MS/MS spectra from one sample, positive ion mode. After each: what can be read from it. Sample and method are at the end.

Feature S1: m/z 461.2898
81.070:8[C6H9+] 83.086:7[C6H11+] 95.086:10[C7H11+] 97.102:5[C7H13+] 109.101:7[C8H13+] 119.086:4[C9H11+] 121.101:5[C9H13+] 123.117:7[C9H15+] 133.101:6[C10H13+] 149.023:100[C8H5O3+] 161.132:4[C12H17+] 167.034:16[C8H7O4+] 245.226:11[C18H29+] 263.236:9[C18H31O+] 398.312:8 408.298:4 426.308:11
Result: Tentatively 2-[(Z)-12-acetyloxyoctadec-9-enoyl]oxybenzoic acid, CCCCCCC(CC=CCCCCCCCC(=O)Oc1ccccc1C(=O)O)OC(C)=O or a related isomer (C27H40O6, [M+H]+). RT = 7.1 min

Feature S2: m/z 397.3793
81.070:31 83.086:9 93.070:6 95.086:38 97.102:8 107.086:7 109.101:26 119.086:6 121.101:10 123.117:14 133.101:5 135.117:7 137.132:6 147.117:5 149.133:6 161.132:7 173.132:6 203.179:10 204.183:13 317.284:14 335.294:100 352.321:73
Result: Precursor loses C2H7N to 352.321. Fragments with one fitting formula: 173.132 C13H17+, 161.132 C12H17+, 149.133 C11H17+, 137.132 C10H17+, 135.117 C10H15+, 133.101 C10H13+, 123.117 C9H15+, 121.101 C9H13+, 119.086 C9H11+, 109.101 C8H13+, 107.086 C8H11+, 97.102 C7H13+, 95.086 C7H11+, 93.070 C7H9+, 83.086 C6H11+, 81.070 C6H9+. Tentative formulas, best first: C24H49N2O2+ (83% of fragment height). RT = 7.1 min

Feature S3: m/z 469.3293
81.071:1[C6H9+] 86.097:1 95.086:2[C7H11+] 99.081:3[C6H11O+] 105.070:1[C8H9+] 109.102:1[C8H13+] 113.097:1[C7H13O+] 147.117:1[C11H15+] 149.023:7[C8H5O3+] 171.005:4 189.016:8[C8H6NaO4+] 203.179:1[C15H23+] 211.145:2 267.156:19[C13H24NaO4+] 329.172:19[C18H26NaO4+] 387.122:2 451.312:2 469.330:100[precursor]
Result: Likely formula C28H46O4 ([M+Na]+, ion C28H46NaO4+). Likely class: Benzene and substituted derivatives. RT = 7.3 min.
Ranked candidates for C28H46O4 [M+Na]+: bis(2-propylheptyl) benzene-1,2-dicarboxylate, CCCCCC(CCC)COC(=O)c1ccccc1C(=O)OCC(CCC)CCCCC 7%; bis(3-ethyl-2-methylheptan-2-yl) benzene-1,2-dicarboxylate, CCCCC(CC)C(C)(C)OC(=O)c1ccccc1C(=O)OC(C)(C)C(CC)CCCC 7%; didecan-5-yl benzene-1,2-dicarboxylate, CCCCCC(CCCC)OC(=O)c1ccccc1C(=O)OC(CCCC)CCCCC 5%; bis(3,7-dimethyloctyl) benzene-1,2-dicarboxylate, CC(C)CCCC(C)CCOC(=O)c1ccccc1C(=O)OCCC(C)CCCC(C)C 4%; other 77%

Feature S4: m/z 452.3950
83.086:5[C6H11+] 85.102:21[C6H13+] 89.060:100 97.102:6[C7H13+] 111.117:4[C8H15+] 133.086:52 149.023:31 177.112:10 239.149:19[C10H23O6+] 285.278:5 435.368:25[C24H51O6+ (NH3 lost)]
Result: Tentatively CCCCCCCCCCCCCCOCCOCCOCCOCCOCCO or a related isomer (C24H50O6, [M+NH4]+). Likely class: Organooxygen compounds. RT = 7.3 min.
Ranked candidates for C24H50O6 [M+NH4]+: CCCCCCCCCCCCCCOCCOCCOCCOCCOCCO 32%; other 68%

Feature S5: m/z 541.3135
89.060:21 99.042:8[C3H8NaO2+] 133.086:11 247.058:100[C11H12NaO5+] 524.423:4 541.313:71[precursor]
Result: Best ion formula, uncertain: C30H46NaO7+. RT = 7.3 min

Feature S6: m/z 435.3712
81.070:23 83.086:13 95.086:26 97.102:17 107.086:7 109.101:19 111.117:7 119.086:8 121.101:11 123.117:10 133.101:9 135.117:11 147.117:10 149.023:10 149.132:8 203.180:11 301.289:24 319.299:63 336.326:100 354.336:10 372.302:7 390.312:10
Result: Fragments with one fitting formula: 149.132 C11H17+, 147.117 C11H15+, 135.117 C10H15+, 133.101 C10H13+, 123.117 C9H15+, 121.101 C9H13+, 119.086 C9H11+, 111.117 C8H15+, 109.101 C8H13+, 107.086 C8H11+, 97.102 C7H13+, 95.086 C7H11+, 83.086 C6H11+, 81.070 C6H9+. RT = 7.1 min

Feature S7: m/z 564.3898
81.071:6[C6H9+] 83.086:4[C6H11+] 95.086:7[C7H11+] 97.102:6[C7H13+] 109.102:7[C8H13+] 135.117:4[C10H15+] 149.023:82[C8H5O3+] 161.132:4[C12H17+] 203.180:6[C15H23+] 207.065:100[C11H11O4+] 245.226:13[C18H29+] 263.237:14[C18H31O+] 282.278:4[C18H36NO+] 283.286:5
Result: Best ion formula, uncertain: C32H54NO7+. RT = 7.3 min

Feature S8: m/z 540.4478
83.086:4[C6H11+] 85.102:15[C6H13+] 87.045:5[C4H7O2+] 89.060:100 97.102:6[C7H13+] 111.117:4[C8H15+] 117.091:6[C6H13O2+] 133.086:56 163.039:5 177.112:17 285.279:7[C18H37O2+] 327.201:10[C14H31O8+] 329.305:4 523.419:14[C28H59O8+ (NH3 lost)]
Result: Tentatively CCCCCCCCCCCCCCOCCOCCOCCOCCOCCOCCOCCO or a related isomer (C28H58O8, [M+NH4]+). Likely class: Organooxygen compounds. RT = 7.3 min.
Ranked candidates for C28H58O8 [M+NH4]+: CCCCCCCCCCCCCCOCCOCCOCCOCCOCCOCCOCCO 52%; other 48%

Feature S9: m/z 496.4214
83.086:5[C6H11+] 85.102:18[C6H13+] 89.060:100 97.102:5[C7H13+] 133.086:52 177.112:17 283.175:14[C12H27O7+] 285.278:8 479.394:22[C26H55O7+ (NH3 lost)]
Result: Tentatively 3,6,9,12,15,18-Hexaoxadotriacontan-1-ol, CCCCCCCCCCCCCCOCCOCCOCCOCCOCCOCCO or a related isomer (C26H54O7, [M+NH4]+). Likely class: Organooxygen compounds. RT = 7.3 min.
Ranked candidates for C26H54O7 [M+NH4]+: 3,6,9,12,15,18-Hexaoxadotriacontan-1-ol, CCCCCCCCCCCCCCOCCOCCOCCOCCOCCOCCO 58%; other 42%

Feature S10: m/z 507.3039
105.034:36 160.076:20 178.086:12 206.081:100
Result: Tentative formulas, best first: C27H43N2O7+ (100% of fragment height). RT = 7.1 min

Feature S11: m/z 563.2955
136.039:30[C7H6NO2+] 154.050:4[C7H8NO3+] 164.034:23[C8H6NO3+] 191.081:7[C10H11N2O2+] 237.087:100[C11H13N2O4+] 261.086:4[C13H13N2O4+] 265.082:50[C12H13N2O5+] 279.097:8[C13H15N2O5+]
Result: Tentatively CCCCCCCC1C(=O)OC(C)C(NC(=O)c2cccc(NC=O)c2O)C(=O)OC(C)C1OC(=O)CC(C)C or a related isomer (C29H42N2O9, [M+H]+). Likely class: Benzene and substituted derivatives. RT = 7.1 min.
Ranked candidates for C29H42N2O9 [M+H]+: CCCCCCCC1C(=O)OC(C)C(NC(=O)c2cccc(NC=O)c2O)C(=O)OC(C)C1OC(=O)CC(C)C 19%; other 81%

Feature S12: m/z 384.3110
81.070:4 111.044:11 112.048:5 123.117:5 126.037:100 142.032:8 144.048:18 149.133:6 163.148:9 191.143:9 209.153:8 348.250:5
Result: Fragments with one fitting formula: 163.148 C12H19+, 149.133 C11H17+, 111.044 C6H7O2+. RT = 7.2 min

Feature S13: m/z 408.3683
83.050:11[C5H7O+] 85.102:16[C6H13+] 89.060:100 97.102:4[C7H13+] 107.071:6[C4H11O3+] 111.044:57[C6H7O2+] 133.086:44 151.096:6[C6H15O4+] 177.112:10 195.123:37[C8H19O5+] 391.342:44[C22H47O5+ (NH3 lost)]
Result: Tentatively 2-[2-[2-(2-tetradecoxyethoxy)ethoxy]ethoxy]ethanol, CCCCCCCCCCCCCCOCCOCCOCCOCCO or a related isomer (C22H46O5, [M+NH4]+). Likely class: Organooxygen compounds. RT = 7.3 min.
Ranked candidates for C22H46O5 [M+NH4]+: 2-[2-[2-(2-tetradecoxyethoxy)ethoxy]ethoxy]ethanol, CCCCCCCCCCCCCCOCCOCCOCCOCCO 66%; other 34%

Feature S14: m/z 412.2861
87.045:21[C4H7O2+] 88.076:11[C4H10NO+] 95.013:29[C5H3O2+] 130.086:12[C6H12NO2+] 148.097:19[C6H14NO3+] 196.075:9[C13H10NO+] 233.226:16[C17H29+] 266.153:14[C18H20NO+] 268.169:31[C18H22NO+] 275.237:22[C19H31O+] 298.180:14[C19H24NO2+] 310.180:11[C20H24NO2+] 336.232:10[C23H30NO+ (C3H8O2 lost)] 350.283:8[C25H36N+ (CH2O3 lost)] 352.263:60[C24H34NO+ (C2H4O2 lost)] 352.320:98 368.258:28[C24H34NO2+ (C2H4O lost)] 369.266:11[C24H35NO2+•] 370.274:11[C24H36NO2+ (C2H2O lost)] 376.318:17 394.275:19[C26H36NO2+ (H2O lost)] 412.284:100[precursor]
Result: Best ion formula, uncertain: C26H38NO3+. This spectrum alone may not be enough to confirm it. RT = 7.2 min

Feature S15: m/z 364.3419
85.102:16[C6H13+] 89.060:100 107.071:5[C4H11O3+] 108.045:33 126.055:30 133.086:29 151.096:68[C6H15O4+] 347.315:22[C20H43O4+ (NH3 lost)]
Result: Tentatively 2-[2-(2-tetradecoxyethoxy)ethoxy]ethanol, CCCCCCCCCCCCCCOCCOCCOCCO or a related isomer (C20H42O4, [M+NH4]+). Likely class: Organooxygen compounds. RT = 7.3 min.
Ranked candidates for C20H42O4 [M+NH4]+: 2-[2-(2-tetradecoxyethoxy)ethoxy]ethanol, CCCCCCCCCCCCCCOCCOCCOCCO 60%; other 40%

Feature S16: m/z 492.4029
85.102:14[C6H13+] 95.086:5[C7H11+] 105.034:13[C7H5O+] 106.037:5 148.039:5 149.023:100[C8H5O3+] 160.075:4[C10H10NO+] 167.034:22[C8H7O4+] 194.045:9 203.179:9[C15H23+] 206.081:15[C11H12NO3+] 207.084:13 208.087:7 227.139:6 249.073:4
Result: Likely formula C30H50O4 ([M+NH4]+, ion C30H54NO4+). This scan alone may not settle the call. RT = 7.2 min

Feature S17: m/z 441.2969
81.070:10[C6H9+] 95.086:17[C7H11+] 107.086:7[C8H11+] 109.101:13[C8H13+] 119.086:6[C9H11+] 121.065:20[C8H9O+] 121.101:4[C9H13+] 123.117:7[C9H15+] 128.107:6 133.101:7[C10H13+] 138.091:13 147.117:7[C11H15+] 161.132:14[C12H17+] 165.091:6[C10H13O2+] 186.112:8 194.117:48 203.179:100[C15H23+] 239.125:9[C11H20NaO4+] 315.157:5[C17H24NaO4+] 409.306:7 441.298:69[precursor]
Result: Best ion formula, uncertain: C26H42NaO4+. This scan alone may not settle the call. RT = 7.1 min.
Ranked candidates for C26H42O4 [M+Na]+: Diisononyl phthalate, CC(C)CCCCCCOC(=O)c1ccccc1C(=O)OCCCCCCC(C)C 30%; other 70%

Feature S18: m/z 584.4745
83.086:5[C6H11+] 85.102:16[C6H13+] 87.044:5[C4H7O2+] 89.060:100[C4H9O2+] 97.102:5[C7H13+] 117.091:6[C6H13O2+] 133.086:53[C6H13O3+] 177.112:18[C8H17O4+] 283.262:5[C18H35O2+] 285.279:6[C18H37O2+] 329.304:5 371.226:5[C16H35O9+] 567.447:11[C30H63O9+ (NH3 lost)]
Result: Tentatively CCCCCCCCCCCCCCOCCOCCOCCOCCOCCOCCOCCOCCO or a related isomer (C30H62O9, [M+NH4]+). Likely class: Organooxygen compounds. RT = 7.3 min.
Ranked candidates for C30H62O9 [M+NH4]+: CCCCCCCCCCCCCCOCCOCCOCCOCCOCCOCCOCCOCCO 65%; other 35%

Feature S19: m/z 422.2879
87.045:13[C4H7O2+] 109.101:5[C8H13+] 127.112:37[C8H15O+] 149.023:100[C8H5O3+] 270.242:4[C16H32NO2+] 381.261:5
Result: Best ion formula, uncertain: C24H40NO5+. RT = 7.2 min

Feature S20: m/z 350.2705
108.045:100[C6H6NO+] 126.055:72[C6H8NO2+] 130.065:7[C9H8N+] 149.071:4 332.237:5 350.269:11[precursor]
Result: Likely formula C21H35NO3 ([M+H]+, ion C21H36NO3+). RT = 7.2 min.
Ranked candidates for C21H35NO3 [M+H]+: N-(3,4-dihydroxyphenyl)-13-methyltetradecanamide, CC(C)CCCCCCCCCCCC(=O)Nc1ccc(O)c(O)c1 12%; other 88%

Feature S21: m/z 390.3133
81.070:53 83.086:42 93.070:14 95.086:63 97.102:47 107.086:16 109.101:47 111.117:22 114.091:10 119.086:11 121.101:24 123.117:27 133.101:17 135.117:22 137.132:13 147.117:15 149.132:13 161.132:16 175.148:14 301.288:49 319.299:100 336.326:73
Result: Fragments with one fitting formula: 161.132 C12H17+, 149.132 C11H17+, 147.117 C11H15+, 137.132 C10H17+, 135.117 C10H15+, 133.101 C10H13+, 123.117 C9H15+, 121.101 C9H13+, 119.086 C9H11+, 114.091 C6H12NO+, 111.117 C8H15+, 109.101 C8H13+, 107.086 C8H11+, 97.102 C7H13+, 95.086 C7H11+, 93.070 C7H9+, 83.086 C6H11+, 81.070 C6H9+. RT = 7.1 min

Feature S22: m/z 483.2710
89.060:8 133.086:4 189.016:100[C8H6NaO4+] 203.031:10[C9H8NaO4+] 317.245:6[C19H34NaO2+] 335.255:13[C19H36NaO3+] 442.300:14 483.270:35[precursor]
Result: Likely formula C27H40O6 ([M+Na]+, ion C27H40NaO6+). RT = 7.1 min

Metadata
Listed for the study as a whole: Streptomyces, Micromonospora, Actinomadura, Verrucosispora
MS platform: Q Exactive
Study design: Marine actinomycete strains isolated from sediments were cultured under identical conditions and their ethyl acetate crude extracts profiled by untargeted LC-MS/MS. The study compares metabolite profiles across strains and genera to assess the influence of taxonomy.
Extract: ethyl acetate
Medium: medium A1
Method: Q Exactive, C18, positive mode
Time: 7 days
Strain: PTE-049
Material: bacterial culture crude extract
Project: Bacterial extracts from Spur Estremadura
